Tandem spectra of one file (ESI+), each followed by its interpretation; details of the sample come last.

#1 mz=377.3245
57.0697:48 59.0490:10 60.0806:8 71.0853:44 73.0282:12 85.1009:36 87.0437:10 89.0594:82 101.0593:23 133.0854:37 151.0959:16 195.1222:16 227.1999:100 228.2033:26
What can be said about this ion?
Ion formula C21H45O5+; adduct and structure open. Likely class: Organooxygen compounds. Observed at 4.4 min.

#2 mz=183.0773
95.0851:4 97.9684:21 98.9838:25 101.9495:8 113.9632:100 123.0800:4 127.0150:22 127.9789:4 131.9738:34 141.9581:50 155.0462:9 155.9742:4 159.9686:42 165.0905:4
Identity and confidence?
Tentative composition C6H16O4P+. Some main peaks are unassigned, so the spectrum may be mixed. Observed at 4.4 min.

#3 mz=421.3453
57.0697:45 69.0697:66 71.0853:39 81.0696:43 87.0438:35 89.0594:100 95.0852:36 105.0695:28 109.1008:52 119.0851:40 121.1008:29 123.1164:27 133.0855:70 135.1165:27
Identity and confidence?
Ion formula C30H45O+; adduct and structure open. Another ion of the same compound would help confirm this. Observed at 4.4 min.

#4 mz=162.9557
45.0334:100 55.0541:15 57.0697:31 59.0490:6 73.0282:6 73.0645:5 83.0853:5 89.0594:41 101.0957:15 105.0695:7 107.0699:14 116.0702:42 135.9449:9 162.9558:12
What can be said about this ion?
Unknown. Observed at 4.4 min.

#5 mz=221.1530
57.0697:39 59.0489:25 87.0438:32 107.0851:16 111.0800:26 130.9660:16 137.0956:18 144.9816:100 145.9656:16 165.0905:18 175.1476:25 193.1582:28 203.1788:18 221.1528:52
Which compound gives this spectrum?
C14H21O2+; most likely C14H20O2 as [M+H]+. No structure assigned. Observed at 4.4 min.

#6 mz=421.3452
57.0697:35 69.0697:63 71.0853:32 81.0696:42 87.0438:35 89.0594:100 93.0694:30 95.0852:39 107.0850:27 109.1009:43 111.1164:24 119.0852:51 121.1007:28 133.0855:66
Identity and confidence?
Ion formula C30H45O+; adduct and structure open. Another ion of the same compound would help confirm this. Observed at 4.4 min.

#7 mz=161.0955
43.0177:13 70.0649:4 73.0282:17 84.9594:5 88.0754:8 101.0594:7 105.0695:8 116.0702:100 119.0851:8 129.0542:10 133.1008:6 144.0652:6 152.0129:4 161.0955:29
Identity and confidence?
Ion formula C11H13O+; adduct and structure open. May be an in-source fragment. Some main peaks are unassigned, so the spectrum may be mixed. Observed at 4.4 min.

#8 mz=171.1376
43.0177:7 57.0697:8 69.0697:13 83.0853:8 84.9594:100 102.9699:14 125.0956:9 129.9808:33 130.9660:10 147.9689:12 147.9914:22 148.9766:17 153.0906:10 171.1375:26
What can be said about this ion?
Assigned ions: 125.0956 C8H13O+, 69.0697 C5H9+. C10H19O2+; most likely C10H18O2 as [M+H]+. No structure assigned. Some main peaks are unassigned, so the spectrum may be mixed. Observed at 4.4 min.

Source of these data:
Sample origin: Archangium primigenium
MS platform: Orbitrap Fusion
Method: Orbitrap Fusion
Title: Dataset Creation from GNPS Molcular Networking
